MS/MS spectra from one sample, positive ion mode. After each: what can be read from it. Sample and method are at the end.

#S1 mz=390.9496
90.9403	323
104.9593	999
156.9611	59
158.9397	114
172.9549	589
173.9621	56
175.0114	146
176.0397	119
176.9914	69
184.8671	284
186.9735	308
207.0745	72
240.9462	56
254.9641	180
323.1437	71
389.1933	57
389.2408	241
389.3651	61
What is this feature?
Reads as inorganic or metal-containing ion. Estimated probability 0.80. Eluted at 433 s.

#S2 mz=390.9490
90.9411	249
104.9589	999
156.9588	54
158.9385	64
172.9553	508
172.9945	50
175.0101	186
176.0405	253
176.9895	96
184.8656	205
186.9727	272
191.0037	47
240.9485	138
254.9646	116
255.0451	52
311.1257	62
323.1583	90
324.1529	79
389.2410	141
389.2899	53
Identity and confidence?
Reads as inorganic or metal-containing ion. Estimated probability 0.80. Eluted at 438 s.

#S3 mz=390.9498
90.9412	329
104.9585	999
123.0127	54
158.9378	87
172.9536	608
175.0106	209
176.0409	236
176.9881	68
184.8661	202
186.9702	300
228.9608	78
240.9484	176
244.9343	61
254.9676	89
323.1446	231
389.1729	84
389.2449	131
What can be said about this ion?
Reads as inorganic or metal-containing ion. Estimated probability 0.80. Eluted at 446 s.

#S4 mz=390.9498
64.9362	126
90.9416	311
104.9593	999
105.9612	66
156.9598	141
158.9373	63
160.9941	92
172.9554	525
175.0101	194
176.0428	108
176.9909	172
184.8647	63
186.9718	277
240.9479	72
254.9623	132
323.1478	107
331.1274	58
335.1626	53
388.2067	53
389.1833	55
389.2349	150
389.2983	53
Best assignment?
Reads as inorganic or metal-containing ion. Estimated probability 0.80. Eluted at 448 s.

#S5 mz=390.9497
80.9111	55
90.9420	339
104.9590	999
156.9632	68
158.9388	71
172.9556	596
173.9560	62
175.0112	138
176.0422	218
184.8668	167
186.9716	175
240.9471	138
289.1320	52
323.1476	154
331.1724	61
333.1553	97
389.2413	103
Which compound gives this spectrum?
Reads as inorganic or metal-containing ion. A better scan would help confirm this. Estimated probability 0.78. Eluted at 455 s.

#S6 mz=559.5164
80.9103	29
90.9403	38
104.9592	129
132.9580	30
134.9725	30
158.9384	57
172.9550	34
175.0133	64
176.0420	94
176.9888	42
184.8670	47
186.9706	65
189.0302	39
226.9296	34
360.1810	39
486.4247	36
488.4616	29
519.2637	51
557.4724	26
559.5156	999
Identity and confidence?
Reads as inorganic or metal-containing ion. A better scan would help confirm this. Estimated probability 0.78. Eluted at 461 s.

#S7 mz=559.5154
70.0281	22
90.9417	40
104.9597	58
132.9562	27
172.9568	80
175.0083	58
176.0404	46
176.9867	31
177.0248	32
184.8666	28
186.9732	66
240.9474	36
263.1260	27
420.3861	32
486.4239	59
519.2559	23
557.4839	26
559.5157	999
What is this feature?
Reads as inorganic or metal-containing ion. A better scan would help confirm this. Estimated probability 0.78. Eluted at 462 s.

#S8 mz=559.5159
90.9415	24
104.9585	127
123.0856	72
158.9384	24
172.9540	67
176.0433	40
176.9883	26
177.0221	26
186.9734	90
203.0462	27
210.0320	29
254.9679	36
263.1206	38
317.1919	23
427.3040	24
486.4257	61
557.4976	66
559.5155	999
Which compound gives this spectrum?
Reads as inorganic or metal-containing ion. A better scan would help confirm this. Estimated probability 0.78. Eluted at 464 s.

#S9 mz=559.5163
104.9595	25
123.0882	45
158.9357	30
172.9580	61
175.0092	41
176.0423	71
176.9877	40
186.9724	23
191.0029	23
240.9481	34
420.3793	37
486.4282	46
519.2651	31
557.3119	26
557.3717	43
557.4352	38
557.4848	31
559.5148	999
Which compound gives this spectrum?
Reads as inorganic or metal-containing ion. A better scan would help confirm this. Estimated probability 0.78. Eluted at 466 s.

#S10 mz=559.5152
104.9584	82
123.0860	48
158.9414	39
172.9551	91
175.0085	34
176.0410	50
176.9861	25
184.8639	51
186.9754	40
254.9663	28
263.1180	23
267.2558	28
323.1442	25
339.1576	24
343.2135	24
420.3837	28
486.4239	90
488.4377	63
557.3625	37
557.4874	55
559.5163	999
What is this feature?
Reads as inorganic or metal-containing ion. A better scan would help confirm this. Estimated probability 0.78. Eluted at 480 s.

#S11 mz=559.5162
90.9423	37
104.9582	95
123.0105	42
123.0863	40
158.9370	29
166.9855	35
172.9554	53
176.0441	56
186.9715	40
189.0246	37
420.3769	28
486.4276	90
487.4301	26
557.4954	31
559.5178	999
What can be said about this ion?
Reads as inorganic or metal-containing ion. A better scan would help confirm this. Estimated probability 0.78. Eluted at 485 s.

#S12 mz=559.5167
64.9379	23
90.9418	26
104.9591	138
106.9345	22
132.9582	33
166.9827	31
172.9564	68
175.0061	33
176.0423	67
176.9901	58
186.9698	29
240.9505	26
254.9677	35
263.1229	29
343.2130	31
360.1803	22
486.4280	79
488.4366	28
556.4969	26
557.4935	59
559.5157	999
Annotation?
Reads as inorganic or metal-containing ion. A better scan would help confirm this. Estimated probability 0.78. Eluted at 486 s.

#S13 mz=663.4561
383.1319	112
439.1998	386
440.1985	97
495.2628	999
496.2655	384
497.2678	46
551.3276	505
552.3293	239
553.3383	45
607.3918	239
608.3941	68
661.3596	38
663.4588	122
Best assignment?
Best ion formula, uncertain: C42H64O4P+. This spectrum alone may not be enough to confirm it. Eluted at 502 s.

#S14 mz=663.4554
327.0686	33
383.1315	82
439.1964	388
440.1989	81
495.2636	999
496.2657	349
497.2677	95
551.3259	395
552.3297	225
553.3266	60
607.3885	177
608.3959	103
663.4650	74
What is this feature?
Likely Tris(2,4-di-tert-butylphenyl)phosphate, CC(C)(C)c1ccc(OP(=O)(Oc2ccc(C(C)(C)C)cc2C(C)(C)C)Oc2ccc(C(C)(C)C)cc2C(C)(C)C)c(C(C)(C)C)c1 (C42H63O4P, [M+H]+). Class: Organic phosphoric acids and derivatives. Estimated probability 0.84. Eluted at 504 s.
Ranked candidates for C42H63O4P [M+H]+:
- Tris(2,4-di-tert-butylphenyl)phosphate, CC(C)(C)c1ccc(OP(=O)(Oc2ccc(C(C)(C)C)cc2C(C)(C)C)Oc2ccc(C(C)(C)C)cc2C(C)(C)C)c(C(C)(C)C)c1 0.84
- none of these 0.16
Peaks:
- m/z 495.2636 C30H40O4P+ loss of C12H24
- m/z 551.3259 C34H48O4P+ loss of C8H16
- m/z 607.3885 C38H56O4P+ loss of C4H8
- m/z 608.3959 C38H57O4P+•

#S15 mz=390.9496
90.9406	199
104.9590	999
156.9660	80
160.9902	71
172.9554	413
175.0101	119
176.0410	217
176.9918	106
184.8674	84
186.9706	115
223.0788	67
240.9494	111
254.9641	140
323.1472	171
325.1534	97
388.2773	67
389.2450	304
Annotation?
Reads as inorganic or metal-containing ion. Estimated probability 0.80. Eluted at 537 s.

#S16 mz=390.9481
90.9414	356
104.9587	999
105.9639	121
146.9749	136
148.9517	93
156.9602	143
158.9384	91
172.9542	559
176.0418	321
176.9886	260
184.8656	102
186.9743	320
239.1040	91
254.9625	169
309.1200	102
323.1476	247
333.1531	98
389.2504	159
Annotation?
Reads as inorganic or metal-containing ion. Estimated probability 0.80. Eluted at 540 s.

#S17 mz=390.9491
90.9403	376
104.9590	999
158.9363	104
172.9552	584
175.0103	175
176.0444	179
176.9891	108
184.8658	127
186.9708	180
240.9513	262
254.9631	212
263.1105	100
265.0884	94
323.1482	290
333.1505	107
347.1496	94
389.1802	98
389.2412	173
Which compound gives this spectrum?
Reads as inorganic or metal-containing ion. Estimated probability 0.80. Eluted at 542 s.

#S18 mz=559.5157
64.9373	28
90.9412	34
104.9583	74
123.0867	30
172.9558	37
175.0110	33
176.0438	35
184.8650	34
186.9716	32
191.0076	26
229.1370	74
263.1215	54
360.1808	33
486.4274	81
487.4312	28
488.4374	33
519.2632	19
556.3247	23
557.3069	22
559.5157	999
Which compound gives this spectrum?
Reads as inorganic or metal-containing ion. A better scan would help confirm this. Estimated probability 0.78. Eluted at 545 s.

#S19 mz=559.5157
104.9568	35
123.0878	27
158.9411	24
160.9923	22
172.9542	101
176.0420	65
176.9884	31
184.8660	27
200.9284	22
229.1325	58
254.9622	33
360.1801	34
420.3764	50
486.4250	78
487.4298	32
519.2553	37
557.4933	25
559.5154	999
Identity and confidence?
Reads as inorganic or metal-containing ion. A better scan would help confirm this. Estimated probability 0.78. Eluted at 547 s.

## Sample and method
Sample origin: Paenibacillus
MS platform: impact HD
Preparation in this study: Culture extracts by C18 SPE eluted with methanol; UltiMate 3000 UPLC, Kinetex C18 column (50x2.1 mm), Bruker maXis Impact Q-TOF, ESI positive mode.
Sample metadata: material: bacterial culture extract; time: 48 h; medium: BHI
Data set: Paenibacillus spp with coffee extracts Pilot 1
